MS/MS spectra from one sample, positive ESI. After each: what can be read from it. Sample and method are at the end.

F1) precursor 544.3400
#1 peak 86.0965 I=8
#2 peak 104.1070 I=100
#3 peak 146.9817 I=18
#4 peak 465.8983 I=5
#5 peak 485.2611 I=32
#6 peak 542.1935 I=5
Small ions: 104.1070 C5H14NO+, 86.0965 C5H12N+. Commonly read as 104.1070 (choline), though other structures fit. tR 381 s.

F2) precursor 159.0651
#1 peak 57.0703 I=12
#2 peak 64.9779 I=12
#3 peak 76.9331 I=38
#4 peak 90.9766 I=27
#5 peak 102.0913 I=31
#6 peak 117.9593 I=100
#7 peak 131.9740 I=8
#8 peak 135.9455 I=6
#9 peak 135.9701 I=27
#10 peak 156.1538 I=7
Likely inorganic or metal-containing ion. Estimated probability 0.80. tR 386 s.

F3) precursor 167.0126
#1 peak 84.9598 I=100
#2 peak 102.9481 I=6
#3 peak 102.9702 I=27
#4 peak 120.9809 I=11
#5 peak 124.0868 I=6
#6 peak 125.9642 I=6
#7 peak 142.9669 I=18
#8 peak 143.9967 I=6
Likely inorganic or metal-containing ion. Estimated probability 0.80. tR 359 s.

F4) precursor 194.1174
#1 peak 58.0656 I=20 [C3H8N+]
#2 peak 71.9522 I=9
#3 peak 111.9686 I=7
#4 peak 129.9787 I=5
#5 peak 135.0439 I=62 [C8H7O2+ loss of C3H9N]
#6 peak 148.9766 I=4
#7 peak 194.1173 I=100 [C11H16NO2+ precursor]
C11H16NO2+; most likely C11H16NO2 as [M]+. No structure assigned. Estimated probability 0.80. tR 368 s.
Candidates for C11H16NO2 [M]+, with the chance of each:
48% (4-carboxyphenyl)methyl-trimethylazanium, C[N+](C)(C)Cc1ccc(C(=O)O)cc1
3% (3-carboxyphenyl)methyl-trimethylazanium, C[N+](C)(C)Cc1cccc(C(=O)O)c1
49% other

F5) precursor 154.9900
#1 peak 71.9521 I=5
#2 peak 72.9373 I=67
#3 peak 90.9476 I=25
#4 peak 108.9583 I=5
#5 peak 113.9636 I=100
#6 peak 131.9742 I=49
Likely inorganic or metal-containing ion. Estimated probability 0.80. tR 362 s.

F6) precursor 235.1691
#1 peak 57.0703 I=20 [C4H9+]
#2 peak 179.1070 I=25 [C11H15O2+ loss of C4H8]
#3 peak 197.9596 I=4
#4 peak 235.1691 I=100 [C15H23O2+ precursor]
[M+H]+ of C15H22O2; a weak lead is 3,5-Ditert-butyl-4-hydroxybenzaldehyde, CC(C)(C)c1cc(C=O)cc(C(C)(C)C)c1O or something close to it. Estimated probability 0.52. tR 378 s.
Candidates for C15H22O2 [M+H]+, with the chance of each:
48% 3,5-Ditert-butyl-4-hydroxybenzaldehyde, CC(C)(C)c1cc(C=O)cc(C(C)(C)C)c1O
17% 3,5-Di-tert-butylsalicylaldehyde, CC(C)(C)c1cc(C=O)c(O)c(C(C)(C)C)c1
12% 1-(4-butoxyphenyl)pentan-1-one, CCCCOc1ccc(C(=O)CCCC)cc1
23% other

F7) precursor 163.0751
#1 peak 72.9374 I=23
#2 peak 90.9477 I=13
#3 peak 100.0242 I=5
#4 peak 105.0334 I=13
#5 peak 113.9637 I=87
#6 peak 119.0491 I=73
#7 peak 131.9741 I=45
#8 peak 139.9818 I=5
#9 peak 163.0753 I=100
Ion formula C10H11O2+; adduct and structure open. A better scan would help confirm this. tR 370 s.

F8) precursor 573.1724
#1 peak 71.0292 I=1
#2 peak 149.0588 I=2 [C9H9O2+]
#3 peak 233.0784 I=13 [C11H14NaO4+]
#4 peak 307.1970 I=1
#5 peak 451.1324 I=3
#6 peak 573.1726 I=100 [C30H30NaO10+ precursor]
C30H30NaO10+; most likely C30H30O10 as [M+Na]+. No structure assigned. Class: Benzene and substituted derivatives. A better scan would help confirm this. Estimated probability 0.85. tR 388 s.
Candidates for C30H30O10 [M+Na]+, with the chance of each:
17% O=C(OCCOCCOC(=O)c1ccccc1C(=O)OCCOCCOC(=O)c1ccccc1)c1ccccc1 (in silico)
83% other

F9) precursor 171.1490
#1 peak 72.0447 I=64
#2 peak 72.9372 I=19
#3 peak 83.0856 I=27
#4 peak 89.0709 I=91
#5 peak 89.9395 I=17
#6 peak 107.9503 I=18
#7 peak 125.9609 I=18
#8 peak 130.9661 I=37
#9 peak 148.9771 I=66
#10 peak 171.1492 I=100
Tentatively 3-Cyclohexyl-1,1-dimethylurea, CN(C)C(=O)NC1CCCCC1 (C9H18N2O, [M+H]+). tR 373 s.

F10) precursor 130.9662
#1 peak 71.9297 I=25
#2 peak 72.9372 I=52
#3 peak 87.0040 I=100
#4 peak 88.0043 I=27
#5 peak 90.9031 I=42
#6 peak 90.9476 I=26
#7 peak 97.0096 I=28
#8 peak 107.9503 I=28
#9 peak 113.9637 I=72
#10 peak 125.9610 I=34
Likely inorganic or metal-containing ion. Estimated probability 0.80. tR 374 s.

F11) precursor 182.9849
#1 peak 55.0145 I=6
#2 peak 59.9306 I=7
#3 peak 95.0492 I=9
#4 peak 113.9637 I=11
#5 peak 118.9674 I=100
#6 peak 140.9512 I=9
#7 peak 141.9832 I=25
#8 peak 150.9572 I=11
Likely inorganic or metal-containing ion. Estimated probability 0.80. tR 383 s.

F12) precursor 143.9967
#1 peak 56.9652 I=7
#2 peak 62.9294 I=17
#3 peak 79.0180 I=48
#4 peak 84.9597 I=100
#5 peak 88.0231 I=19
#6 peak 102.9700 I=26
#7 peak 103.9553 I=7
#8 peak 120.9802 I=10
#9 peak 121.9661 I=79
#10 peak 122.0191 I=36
Likely inorganic or metal-containing ion. Estimated probability 0.80. tR 365 s.

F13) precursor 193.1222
#1 peak 58.0655 I=7
#2 peak 81.0335 I=1 [C5H5O+]
#3 peak 81.0700 I=1 [C6H9+]
#4 peak 95.0854 I=1 [C7H11+ loss of C5H6O2]
#5 peak 105.0699 I=1 [C8H9+ loss of C4H8O2]
#6 peak 111.9684 I=1
#7 peak 123.0441 I=7 [C7H7O2+ loss of C5H10]
#8 peak 129.9788 I=1
#9 peak 135.0440 I=22 [C8H7O2+ loss of C4H10]
#10 peak 193.1222 I=100 [C12H17O2+ precursor]
C12H17O2+; most likely C12H16O2 as [M+H]+. No structure assigned. Estimated probability 0.85. tR 371 s.

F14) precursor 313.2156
#1 peak 57.0704 I=9 [C4H9+]
#2 peak 65.8867 I=6
#3 peak 81.0699 I=16 [C6H9+]
#4 peak 95.0852 I=6 [C7H11+]
#5 peak 115.0361 I=8
#6 peak 159.1168 I=11 [C12H15+]
#7 peak 248.9002 I=13
#8 peak 313.2146 I=100 [C21H29O2+ precursor]
Ion formula probably C21H29O2+. Estimated probability 0.84. tR 385 s.
Candidates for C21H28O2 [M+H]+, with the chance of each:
17% Avarone, CC1=CCCC2C1(C)CCC(C)C2(C)CC1=CC(=O)C=CC1=O
7% CC(C)=CCCC(C)=CCC1C(C)=CCC2C=CC(=O)C(=O)C21
76% other

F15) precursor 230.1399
#1 peak 51.0222 I=2 [C4H3+]
#2 peak 54.0375 I=2
#3 peak 59.0409 I=2
#4 peak 83.0358 I=3
#5 peak 124.0869 I=10 [C6H10N3+]
#6 peak 148.0869 I=14 [C8H10N3+ loss of C4H6N2]
#7 peak 163.8615 I=3
#8 peak 203.0224 I=3
#9 peak 230.1401 I=100 [C12H16N5+ precursor]
Ion formula C12H16N5+; adduct and structure open. A better scan would help confirm this. Estimated probability 0.98. tR 372 s.

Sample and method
Species: Homo sapiens
Acquired on: Q Exactive
Time: visit 1
Treatment: sleep restriction/sleep loss
Method: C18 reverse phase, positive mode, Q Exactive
Extract: ethanol-water (9:1)
Material: stool
Data set: ONR Primary - Stool
Repository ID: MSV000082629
